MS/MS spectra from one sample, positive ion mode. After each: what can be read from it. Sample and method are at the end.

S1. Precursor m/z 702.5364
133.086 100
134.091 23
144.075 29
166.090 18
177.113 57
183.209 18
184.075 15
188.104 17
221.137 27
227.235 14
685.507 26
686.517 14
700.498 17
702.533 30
Best ion formula, uncertain: C35H76NO12+. Likely class: Organooxygen compounds. It comes off at 8.9 min.
Chance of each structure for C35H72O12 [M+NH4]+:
- CCCCCCCCCCCCCOCCOCCOCCOCCOCCOCCOCCOCCOCCOCCOCCO (30%)
- CC(C)CCCCCCCCCCOCCOCCOCCOCCOCCOCCOCCOCCOCCOCCOCCO (4%)
- something else (66%)
Peak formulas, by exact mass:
- 183.209 = C13H27+
- 184.075 = C12H10NO+
- 227.235 = C15H31O+
- 685.507 = C35H73O12+
- 702.533 = C35H76NO12+ precursor

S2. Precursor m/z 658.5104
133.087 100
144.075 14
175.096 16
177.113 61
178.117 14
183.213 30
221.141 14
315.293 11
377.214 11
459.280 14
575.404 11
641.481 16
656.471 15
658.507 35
Tentatively C13-Alcohol-10-ethoxylate, CCCCCCCCCCCCCOCCOCCOCCOCCOCCOCCOCCOCCOCCOCCO or a related isomer (C33H68O11, [M+NH4]+). Likely class: Organooxygen compounds. It comes off at 8.9 min.
Chance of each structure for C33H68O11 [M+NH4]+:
- C13-Alcohol-10-ethoxylate, CCCCCCCCCCCCCOCCOCCOCCOCCOCCOCCOCCOCCOCCOCCO (41%)
- CC(C)CCCCCCCCCCOCCOCCOCCOCCOCCOCCOCCOCCOCCOCCO (4%)
- something else (55%)
Peak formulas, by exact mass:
- 175.096 = C8H15O4+
- 183.213 = C13H27+
- 459.280 = C20H43O11+
- 641.481 = C33H69O11+
- 658.507 = C33H72NO11+ precursor

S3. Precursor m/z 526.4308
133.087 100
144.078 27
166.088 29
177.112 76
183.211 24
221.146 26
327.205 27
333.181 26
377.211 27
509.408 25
Composition C27H60NO8+; not identified further. Likely class: Organooxygen compounds. This scan alone may not settle the call. It comes off at 9.0 min.
Peak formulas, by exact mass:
- 166.088 = C9H12NO2+
- 183.211 = C13H27+
- 327.205 = C14H31O8+
- 509.408 = C27H57O8+

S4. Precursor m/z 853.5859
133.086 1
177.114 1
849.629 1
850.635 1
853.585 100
C42H86NaO15+; most likely C42H86O15 as [M+Na]+. No structure assigned. This ion alone may not settle the call. It comes off at 9.2 min.

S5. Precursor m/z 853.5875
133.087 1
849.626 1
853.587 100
C42H86NaO15+; most likely C42H86O15 as [M+Na]+. No structure assigned. This ion alone may not settle the call. It comes off at 9.2 min.

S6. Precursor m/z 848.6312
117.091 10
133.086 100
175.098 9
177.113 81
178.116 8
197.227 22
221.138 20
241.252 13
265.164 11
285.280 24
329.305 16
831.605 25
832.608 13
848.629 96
Tentatively CCCCCCCCCCCCCCOCCOCCOCCOCCOCCOCCOCCOCCOCCOCCOCCOCCOCCOCCO or a related isomer (C42H86O15, [M+NH4]+). Likely class: Organooxygen compounds. It comes off at 9.2 min.
Chance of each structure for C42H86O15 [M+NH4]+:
- CCCCCCCCCCCCCCOCCOCCOCCOCCOCCOCCOCCOCCOCCOCCOCCOCCOCCOCCO (36%)
- something else (64%)
Peak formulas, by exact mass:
- 117.091 = C6H13O2+
- 175.098 = C8H15O4+
- 197.227 = C14H29+
- 241.252 = C16H33O+
- 265.164 = C12H25O6+
- 285.280 = C18H37O2+
- 329.305 = C20H41O3+
- 831.605 = C42H87O15+
- 848.629 = C42H90NO15+ precursor

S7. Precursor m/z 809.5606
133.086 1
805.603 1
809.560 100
C40H82NaO14+; most likely C40H82O14 as [M+Na]+. No structure assigned. This ion alone may not settle the call. It comes off at 9.2 min.

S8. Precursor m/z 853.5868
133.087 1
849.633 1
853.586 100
C42H86NaO15+; most likely C42H86O15 as [M+Na]+. No structure assigned. This ion alone may not settle the call. It comes off at 9.2 min.

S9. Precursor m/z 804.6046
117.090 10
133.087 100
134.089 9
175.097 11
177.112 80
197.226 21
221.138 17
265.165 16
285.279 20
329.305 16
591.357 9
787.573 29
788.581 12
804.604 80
Tentatively CCCCCCCCCCCCCCOCCOCCOCCOCCOCCOCCOCCOCCOCCOCCOCCOCCOCCO or a related isomer (C40H82O14, [M+NH4]+). Likely class: Organooxygen compounds. It comes off at 9.2 min.
Chance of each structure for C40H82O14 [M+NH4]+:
- CCCCCCCCCCCCCCOCCOCCOCCOCCOCCOCCOCCOCCOCCOCCOCCOCCOCCO (26%)
- something else (74%)
Peak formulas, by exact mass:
- 117.090 = C6H13O2+
- 175.097 = C8H15O4+
- 197.226 = C14H29+
- 265.165 = C12H25O6+
- 285.279 = C18H37O2+
- 329.305 = C20H41O3+
- 591.357 = C26H55O14+
- 787.573 = C40H83O14+
- 788.581 = C39H82NO14+
- 804.604 = C40H86NO14+ precursor

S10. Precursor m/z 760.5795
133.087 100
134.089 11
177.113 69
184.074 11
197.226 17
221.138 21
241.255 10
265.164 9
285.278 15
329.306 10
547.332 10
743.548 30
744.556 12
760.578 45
Tentatively CCCCCCCCCCCCCCOCCOCCOCCOCCOCCOCCOCCOCCOCCOCCOCCOCCO or a related isomer (C38H78O13, [M+NH4]+). Likely class: Organooxygen compounds. It comes off at 9.3 min.
Chance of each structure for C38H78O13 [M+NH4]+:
- CCCCCCCCCCCCCCOCCOCCOCCOCCOCCOCCOCCOCCOCCOCCOCCOCCO (38%)
- something else (62%)
Peak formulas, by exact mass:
- 184.074 = C12H10NO+
- 197.226 = C14H29+
- 241.255 = C16H33O+
- 265.164 = C12H25O6+
- 285.278 = C18H37O2+
- 329.306 = C20H41O3+
- 547.332 = C24H51O13+
- 743.548 = C38H79O13+
- 760.578 = C38H82NO13+ precursor

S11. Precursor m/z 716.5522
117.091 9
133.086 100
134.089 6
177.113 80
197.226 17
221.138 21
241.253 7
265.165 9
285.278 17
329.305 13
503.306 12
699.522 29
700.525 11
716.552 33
C36H78NO12+; most likely C36H74O12 as [M+NH4]+. No structure assigned. Likely class: Organooxygen compounds. It comes off at 9.3 min.
Chance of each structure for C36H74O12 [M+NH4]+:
- CCCCCCCCCCCCCCOCCOCCOCCOCCOCCOCCOCCOCCOCCOCCOCCO (43%)
- something else (57%)
Peak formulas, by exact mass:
- 117.091 = C6H13O2+
- 197.226 = C14H29+
- 241.253 = C16H33O+
- 265.165 = C12H25O6+
- 285.278 = C18H37O2+
- 329.305 = C20H41O3+
- 503.306 = C22H47O12+
- 699.522 = C36H75O12+
- 716.552 = C36H78NO12+ precursor

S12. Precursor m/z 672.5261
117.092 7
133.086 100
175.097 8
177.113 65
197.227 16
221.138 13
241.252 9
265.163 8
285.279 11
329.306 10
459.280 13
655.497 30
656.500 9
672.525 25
Tentatively CCCCCCCCCCCCCCOCCOCCOCCOCCOCCOCCOCCOCCOCCOCCO or a related isomer (C34H70O11, [M+NH4]+). Likely class: Organooxygen compounds. It comes off at 9.3 min.
Chance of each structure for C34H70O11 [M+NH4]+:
- CCCCCCCCCCCCCCOCCOCCOCCOCCOCCOCCOCCOCCOCCOCCO (52%)
- something else (48%)
Peak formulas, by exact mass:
- 117.092 = C6H13O2+
- 175.097 = C8H15O4+
- 197.227 = C14H29+
- 241.252 = C16H33O+
- 265.163 = C12H25O6+
- 285.279 = C18H37O2+
- 329.306 = C20H41O3+
- 459.280 = C20H43O11+
- 655.497 = C34H71O11+
- 672.525 = C34H74NO11+ precursor

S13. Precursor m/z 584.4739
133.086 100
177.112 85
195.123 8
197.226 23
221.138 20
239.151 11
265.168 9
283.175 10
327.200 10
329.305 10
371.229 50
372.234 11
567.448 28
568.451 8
Tentatively CCCCCCCCCCCCCCOCCOCCOCCOCCOCCOCCOCCOCCO or a related isomer (C30H62O9, [M+NH4]+). Likely class: Organooxygen compounds. It comes off at 9.4 min.
Chance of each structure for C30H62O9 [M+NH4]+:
- CCCCCCCCCCCCCCOCCOCCOCCOCCOCCOCCOCCOCCO (51%)
- something else (49%)
Peak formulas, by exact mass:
- 195.123 = C8H19O5+
- 197.226 = C14H29+
- 239.151 = C10H23O6+
- 283.175 = C12H27O7+
- 327.200 = C14H31O8+
- 371.229 = C16H35O9+
- 567.448 = C30H63O9+

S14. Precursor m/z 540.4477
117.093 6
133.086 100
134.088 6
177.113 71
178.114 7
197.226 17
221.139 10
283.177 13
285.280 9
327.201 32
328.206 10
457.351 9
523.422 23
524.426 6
C28H62NO8+; most likely C28H58O8 as [M+NH4]+. No structure assigned. Likely class: Organooxygen compounds. This scan alone may not settle the call. It comes off at 9.4 min.
Chance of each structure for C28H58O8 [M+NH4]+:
- CCCCCCCCCCCCCCOCCOCCOCCOCCOCCOCCOCCO (36%)
- something else (64%)
Peak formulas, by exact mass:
- 117.093 = C6H13O2+
- 197.226 = C14H29+
- 283.177 = C12H27O7+
- 285.280 = C18H37O2+
- 327.201 = C14H31O8+
- 523.422 = C28H59O8+

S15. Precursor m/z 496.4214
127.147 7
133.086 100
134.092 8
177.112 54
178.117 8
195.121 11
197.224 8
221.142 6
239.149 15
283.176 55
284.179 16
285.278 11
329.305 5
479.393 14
C26H58NO7+; most likely C26H54O7 as [M+NH4]+. No structure assigned. Likely class: Organooxygen compounds. This scan alone may not settle the call. It comes off at 9.4 min.
Chance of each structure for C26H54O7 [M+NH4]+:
- 3,6,9,12,15,18-Hexaoxadotriacontan-1-ol, CCCCCCCCCCCCCCOCCOCCOCCOCCOCCOCCO (35%)
- CCCCCCCCCCCCC(C)OCCOCCOCCOCCOCCOCCO (in silico) (6%)
- something else (59%)
Peak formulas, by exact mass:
- 127.147 = C9H19+
- 195.121 = C8H19O5+
- 197.224 = C14H29+
- 239.149 = C10H23O6+
- 283.176 = C12H27O7+
- 479.393 = C26H55O7+

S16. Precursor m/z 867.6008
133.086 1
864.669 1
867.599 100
Tentatively CCCCCCCCCCCCCCCOCCOCCOCCOCCOCCOCCOCCOCCOCCOCCOCCOCCOCCOCCO or a related isomer (C43H88O15, [M+Na]+). This scan alone may not settle the call. It comes off at 9.6 min.
Chance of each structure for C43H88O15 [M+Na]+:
- CCCCCCCCCCCCCCCOCCOCCOCCOCCOCCOCCOCCOCCOCCOCCOCCOCCOCCOCCO (52%)
- something else (48%)

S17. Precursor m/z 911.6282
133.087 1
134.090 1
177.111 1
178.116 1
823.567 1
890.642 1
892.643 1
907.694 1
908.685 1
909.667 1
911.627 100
Composition C45H92NaO16+; not identified further. This ion alone may not settle the call. It comes off at 9.6 min.

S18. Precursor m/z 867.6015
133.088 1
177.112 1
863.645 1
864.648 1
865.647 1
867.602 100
Best ion formula, uncertain: C43H88NaO15+. This scan alone may not settle the call. It comes off at 9.6 min.

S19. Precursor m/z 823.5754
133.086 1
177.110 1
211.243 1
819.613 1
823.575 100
C41H84NaO14+; most likely C41H84O14 as [M+Na]+. No structure assigned. Likely class: Organooxygen compounds. This ion alone may not settle the call. It comes off at 9.6 min.
Peak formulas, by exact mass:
- 211.243 = C15H31+
- 823.575 = C41H84NaO14+ precursor

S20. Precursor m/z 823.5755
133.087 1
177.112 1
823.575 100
Best ion formula, uncertain: C41H84NaO14+. It comes off at 9.7 min.
Chance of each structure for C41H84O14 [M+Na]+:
- CCCCCCCCCCCCCCCOCCOCCOCCOCCOCCOCCOCCOCCOCCOCCOCCOCCOCCO (42%)
- something else (58%)

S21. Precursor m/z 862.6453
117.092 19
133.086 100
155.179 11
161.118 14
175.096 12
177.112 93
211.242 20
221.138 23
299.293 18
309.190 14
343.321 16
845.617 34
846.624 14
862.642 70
Tentatively CCCCCCCCCCCCCCCOCCOCCOCCOCCOCCOCCOCCOCCOCCOCCOCCOCCOCCOCCO or a related isomer (C43H88O15, [M+NH4]+). Likely class: Organooxygen compounds. It comes off at 9.7 min.
Chance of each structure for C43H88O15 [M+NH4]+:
- CCCCCCCCCCCCCCCOCCOCCOCCOCCOCCOCCOCCOCCOCCOCCOCCOCCOCCOCCO (29%)
- something else (71%)
Peak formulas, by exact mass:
- 117.092 = C6H13O2+
- 155.179 = C11H23+
- 161.118 = C8H17O3+
- 175.096 = C8H15O4+
- 211.242 = C15H31+
- 299.293 = C19H39O2+
- 309.190 = C14H29O7+
- 343.321 = C21H43O3+
- 845.617 = C43H89O15+
- 846.624 = C42H88NO15+
- 862.642 = C43H92NO15+ precursor

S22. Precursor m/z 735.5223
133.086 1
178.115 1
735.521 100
C37H76NaO12+; most likely C37H76O12 as [M+Na]+. No structure assigned. Likely class: Organooxygen compounds. This ion alone may not settle the call. It comes off at 9.7 min.

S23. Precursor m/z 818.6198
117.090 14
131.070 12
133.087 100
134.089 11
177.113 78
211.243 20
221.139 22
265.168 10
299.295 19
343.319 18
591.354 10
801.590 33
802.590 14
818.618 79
Tentatively CCCCCCCCCCCCCCCOCCOCCOCCOCCOCCOCCOCCOCCOCCOCCOCCOCCOCCO or a related isomer (C41H84O14, [M+NH4]+). Likely class: Organooxygen compounds. It comes off at 9.7 min.
Chance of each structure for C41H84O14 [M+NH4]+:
- CCCCCCCCCCCCCCCOCCOCCOCCOCCOCCOCCOCCOCCOCCOCCOCCOCCOCCO (38%)
- something else (62%)
Peak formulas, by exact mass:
- 117.090 = C6H13O2+
- 131.070 = C6H11O3+
- 211.243 = C15H31+
- 299.295 = C19H39O2+
- 343.319 = C21H43O3+
- 591.354 = C26H55O14+
- 801.590 = C41H85O14+
- 818.618 = C41H88NO14+ precursor

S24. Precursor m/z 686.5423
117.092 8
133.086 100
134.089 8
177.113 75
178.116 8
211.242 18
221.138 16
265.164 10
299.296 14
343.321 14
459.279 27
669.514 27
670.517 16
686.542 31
C35H76NO11+; most likely C35H72O11 as [M+NH4]+. No structure assigned. Likely class: Organooxygen compounds. It comes off at 9.8 min.
Chance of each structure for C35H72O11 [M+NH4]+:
- CCCCCCCCCCCCCCCOCCOCCOCCOCCOCCOCCOCCOCCOCCOCCO (52%)
- something else (48%)
Peak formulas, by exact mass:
- 117.092 = C6H13O2+
- 211.242 = C15H31+
- 265.164 = C12H25O6+
- 299.296 = C19H39O2+
- 343.321 = C21H43O3+
- 459.279 = C20H43O11+
- 669.514 = C35H73O11+
- 670.517 = C34H72NO11+
- 686.542 = C35H76NO11+ precursor

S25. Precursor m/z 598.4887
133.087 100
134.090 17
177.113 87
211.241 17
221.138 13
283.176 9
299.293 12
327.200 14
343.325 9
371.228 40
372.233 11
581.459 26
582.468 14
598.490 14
Tentatively CCCCCCCCCCCCCCCOCCOCCOCCOCCOCCOCCOCCOCCO or a related isomer (C31H64O9, [M+NH4]+). Likely class: Organooxygen compounds. It comes off at 9.8 min.
Chance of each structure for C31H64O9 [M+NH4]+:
- CCCCCCCCCCCCCCCOCCOCCOCCOCCOCCOCCOCCOCCO (41%)
- something else (59%)
Peak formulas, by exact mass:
- 211.241 = C15H31+
- 283.176 = C12H27O7+
- 299.293 = C19H39O2+
- 327.200 = C14H31O8+
- 371.228 = C16H35O9+
- 581.459 = C31H65O9+
- 598.490 = C31H68NO9+ precursor

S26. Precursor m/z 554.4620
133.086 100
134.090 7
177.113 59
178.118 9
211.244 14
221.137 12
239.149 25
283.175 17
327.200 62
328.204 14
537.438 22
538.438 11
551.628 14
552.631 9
Tentatively CCCCCCCCCCCCCCCOCCOCCOCCOCCOCCOCCOCCO or a related isomer (C29H60O8, [M+NH4]+). Likely class: Organooxygen compounds. It comes off at 9.9 min.
Chance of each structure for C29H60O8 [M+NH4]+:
- CCCCCCCCCCCCCCCOCCOCCOCCOCCOCCOCCOCCO (54%)
- something else (46%)
Peak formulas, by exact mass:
- 211.244 = C15H31+
- 239.149 = C10H23O6+
- 283.175 = C12H27O7+
- 327.200 = C14H31O8+
- 537.438 = C29H61O8+

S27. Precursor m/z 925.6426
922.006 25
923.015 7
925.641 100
Best ion formula, uncertain: C46H94NaO16+. This ion alone may not settle the call. It comes off at 10.1 min.

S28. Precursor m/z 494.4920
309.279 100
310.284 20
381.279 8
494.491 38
C32H64NO2+; most likely C32H64NO2 as [M]+. No structure assigned. Likely class: Fatty Acyls. It comes off at 10.2 min.
Chance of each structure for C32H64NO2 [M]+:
- CCCCCCCCC=CCCCCCCCC(=O)OCC[N+](C)(C)CCCCCCCCCC (in silico) (14%)
- something else (86%)
Peak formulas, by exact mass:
- 309.279 = C20H37O2+
- 494.491 = C32H64NO2+ precursor

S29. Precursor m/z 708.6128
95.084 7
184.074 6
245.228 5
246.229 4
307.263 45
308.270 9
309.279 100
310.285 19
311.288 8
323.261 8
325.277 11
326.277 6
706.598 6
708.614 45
Best ion formula, uncertain: C43H82NO6+. It comes off at 10.5 min.
Peak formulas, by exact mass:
- 95.084 = C7H11+
- 184.074 = C12H10NO+
- 245.228 = C18H29+
- 307.263 = C20H35O2+
- 309.279 = C20H37O2+
- 708.614 = C43H82NO6+ precursor

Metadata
Study organism: Homo sapiens
Instrument: maXis
This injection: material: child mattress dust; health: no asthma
Study: Mattress Dust
Tags: asthma
